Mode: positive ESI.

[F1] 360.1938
104.0528:66[C4H10NS+] 110.0718:44[C5H8N3+] 116.0700:47[C5H10NO2+] 120.0805:111[C8H10N+] 129.1019:62[C6H13N2O+] 143.1169:32 155.0821:31 159.0917:47[C10H11N2+] 181.0968:39 183.1483:79[C10H19N2O+] 201.1068:37 217.1325:131[C13H17N2O+] 229.1540:999[C11H21N2O3+] 230.1553:105 245.1253:38 263.1390:103[C14H19N2O3+ (C2H11NOS lost)]
Result: C16H30N3O4S+; most likely C16H29N3O4S as [M+H]+. No structure assigned. Estimated probability 0.90. Retention 252 s.
Chance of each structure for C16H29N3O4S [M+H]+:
Met-Pro-Ile, CCC(C)C(NC(=O)C1CCCN1C(=O)C(N)CCSC)C(=O)O: 0.26
Met-Pro-Leu, CSCCC(N)C(=O)N1CCCC1C(=O)NC(CC(C)C)C(=O)O: 0.21
other: 0.53

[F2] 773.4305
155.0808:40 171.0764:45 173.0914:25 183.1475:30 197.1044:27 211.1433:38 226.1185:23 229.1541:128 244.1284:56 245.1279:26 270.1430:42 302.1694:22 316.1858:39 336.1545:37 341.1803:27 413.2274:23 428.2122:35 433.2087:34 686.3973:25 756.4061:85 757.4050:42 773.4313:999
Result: Losses from the precursor: NH3 to 756.4061. Fragments with one fitting formula: 173.0914 C7H13N2O3+. Retention 257 s.

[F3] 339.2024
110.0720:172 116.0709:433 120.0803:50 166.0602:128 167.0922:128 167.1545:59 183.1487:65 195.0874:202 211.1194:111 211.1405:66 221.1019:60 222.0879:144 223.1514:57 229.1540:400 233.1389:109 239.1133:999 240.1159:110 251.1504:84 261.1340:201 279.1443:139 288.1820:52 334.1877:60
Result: Fragments with one fitting formula: 167.1545 C10H19N2+, 120.0803 C8H10N+, 116.0709 C5H10NO2+. Formula candidates: C16H27N4O4+, score 0.15. Retention 259 s.

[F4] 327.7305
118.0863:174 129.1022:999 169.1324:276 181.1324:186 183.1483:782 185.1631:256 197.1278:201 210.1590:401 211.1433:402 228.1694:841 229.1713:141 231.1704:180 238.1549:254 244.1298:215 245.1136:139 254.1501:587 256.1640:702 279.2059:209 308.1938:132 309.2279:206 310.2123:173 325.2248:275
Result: Fragments with one fitting formula: 118.0863 C5H12NO2+. Retention 260 s.

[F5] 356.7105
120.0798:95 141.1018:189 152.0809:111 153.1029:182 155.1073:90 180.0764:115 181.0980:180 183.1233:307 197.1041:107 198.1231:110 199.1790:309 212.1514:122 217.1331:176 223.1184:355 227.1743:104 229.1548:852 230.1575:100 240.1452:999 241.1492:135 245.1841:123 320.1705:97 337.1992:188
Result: Fragments with one fitting formula: 155.1073 C9H15O2+, 153.1029 C8H13N2O+, 152.0809 C7H10N3O+, 120.0798 C8H10N+. Retention 279 s.

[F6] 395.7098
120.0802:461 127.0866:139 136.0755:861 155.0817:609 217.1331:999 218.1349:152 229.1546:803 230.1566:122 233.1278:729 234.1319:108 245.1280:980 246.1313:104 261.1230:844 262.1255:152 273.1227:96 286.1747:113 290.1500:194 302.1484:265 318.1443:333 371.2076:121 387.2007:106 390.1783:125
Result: Fragments with one fitting formula: 127.0866 C6H11N2O+, 120.0802 C8H10N+. Possible markers: 120.0802 (phenylalanine immonium). Retention 297 s.

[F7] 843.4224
169.1335:28[C9H17N2O+] 215.1379:42[C10H19N2O3+] 216.1410:15 217.1341:13[C13H17N2O+] 229.1546:33 230.1118:17 244.1301:20 245.1126:50 272.1581:14 338.1323:14 339.1368:13 344.1816:15 409.2080:23 437.2016:24 438.2064:30 551.2896:18 583.3190:18 603.3463:56 604.3491:24 744.3534:51 745.3559:21 843.4232:999[C38H60N8NaO12+ precursor]
Result: C38H60N8NaO12+; most likely C38H60N8O12 as [M+Na]+. No structure assigned. Another ion of the same compound would help confirm this. Estimated probability 0.84. Retention 330 s.

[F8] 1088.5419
203.1035:63 229.1536:77[C11H21N2O3+] 233.1270:158[C13H17N2O2+] 261.1233:467[C14H17N2O3+] 262.1270:65 279.1354:65[C15H15N6+] 325.1503:65 342.1776:91 344.1816:95 376.1857:752 377.1884:212 411.1876:66 436.1813:67 453.2082:747 454.2115:178 489.2681:171 572.2836:164 600.2775:999 601.2783:324 602.2798:70 713.3606:544 714.3624:212
Result: Tentative composition C53H74N11O14+. Estimated probability 0.52. Retention 346 s.

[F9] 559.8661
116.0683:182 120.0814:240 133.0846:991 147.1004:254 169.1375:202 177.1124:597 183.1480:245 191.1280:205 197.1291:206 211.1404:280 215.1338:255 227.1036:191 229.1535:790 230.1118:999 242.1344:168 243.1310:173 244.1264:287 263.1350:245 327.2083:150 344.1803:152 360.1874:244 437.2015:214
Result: Fragments with one fitting formula: 120.0814 C8H10N+. Possible markers: 120.0814 (phenylalanine immonium). Retention 358 s.

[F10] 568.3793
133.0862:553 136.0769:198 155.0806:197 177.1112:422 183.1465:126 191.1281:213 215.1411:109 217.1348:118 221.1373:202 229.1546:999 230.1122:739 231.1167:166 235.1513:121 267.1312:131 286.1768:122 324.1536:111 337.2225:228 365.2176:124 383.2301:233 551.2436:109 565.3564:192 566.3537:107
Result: Fragments with one fitting formula: 133.0862 C6H13O3+. Possible markers: 133.0862 (polyethylene glycol unit). Retention 358 s.

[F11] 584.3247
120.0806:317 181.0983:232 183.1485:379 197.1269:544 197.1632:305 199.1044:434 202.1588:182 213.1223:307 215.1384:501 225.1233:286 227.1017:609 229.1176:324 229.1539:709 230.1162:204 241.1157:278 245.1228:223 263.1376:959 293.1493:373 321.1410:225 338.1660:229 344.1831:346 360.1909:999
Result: Fragments with one fitting formula: 120.0806 C8H10N+. Possible markers: 120.0806 (phenylalanine immonium). Retention 361 s.

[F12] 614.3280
116.0708:58[C5H10NO2+] 120.0802:65[C8H10N+] 155.0846:50[C12H11+] 183.1473:290 194.0571:59 211.1433:315[C11H19N2O2+] 215.1380:57[C10H19N2O3+] 227.1117:71[C8H19O7+] 229.1537:148[C11H21N2O3+] 230.1142:82 244.1307:72[C11H14N7+] 245.1207:55 255.1123:106[C15H15N2O2+] 259.1203:64 261.1335:999 262.1374:164 263.1408:56 283.1069:105[C16H15N2O3+] 289.1282:242 326.2083:85 360.1863:53[C14H26N5O6+] 386.1797:63
Result: Tentative composition C30H44N7O7+. Estimated probability 0.57. Retention 376 s.

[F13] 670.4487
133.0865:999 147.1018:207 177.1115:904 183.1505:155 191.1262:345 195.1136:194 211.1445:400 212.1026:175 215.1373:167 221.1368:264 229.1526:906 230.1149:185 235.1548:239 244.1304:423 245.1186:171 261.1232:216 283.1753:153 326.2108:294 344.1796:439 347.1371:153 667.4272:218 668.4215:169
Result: Fragments with one fitting formula: 147.1018 C7H15O3+, 133.0865 C6H13O3+. Possible markers: 133.0865 (polyethylene glycol unit). Retention 380 s.

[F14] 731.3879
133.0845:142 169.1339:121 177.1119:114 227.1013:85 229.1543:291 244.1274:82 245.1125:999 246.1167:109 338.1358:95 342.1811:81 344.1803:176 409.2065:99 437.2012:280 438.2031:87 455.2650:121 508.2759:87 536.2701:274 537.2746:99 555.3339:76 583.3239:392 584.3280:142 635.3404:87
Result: Fragments with one fitting formula: 169.1339 C9H17N2O+. Retention 381 s.

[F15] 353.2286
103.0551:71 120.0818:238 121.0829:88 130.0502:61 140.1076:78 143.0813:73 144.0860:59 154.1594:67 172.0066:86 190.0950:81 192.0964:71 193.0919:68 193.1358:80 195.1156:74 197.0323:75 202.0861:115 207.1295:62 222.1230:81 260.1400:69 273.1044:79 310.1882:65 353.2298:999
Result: Fragments with one fitting formula: 154.1594 C10H20N+, 140.1076 C8H14NO+, 130.0502 C5H8NO3+. Retention 384 s.

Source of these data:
Species: Cutibacterium acnes
Acquired on: maXis
Study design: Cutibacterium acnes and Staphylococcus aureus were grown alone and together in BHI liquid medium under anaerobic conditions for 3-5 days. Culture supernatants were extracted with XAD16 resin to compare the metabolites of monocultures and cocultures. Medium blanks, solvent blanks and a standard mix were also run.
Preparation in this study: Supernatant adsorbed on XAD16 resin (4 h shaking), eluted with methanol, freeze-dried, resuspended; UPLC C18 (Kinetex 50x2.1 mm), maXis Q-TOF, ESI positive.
Run details: medium: BHI liquid medium; setting: anaerobic culture; strain: KPA171202; material: culture supernatant XAD16 extract; method: C18 reversed phase, ESI positive, maXis Q-TOF; treatment: monoculture
Project: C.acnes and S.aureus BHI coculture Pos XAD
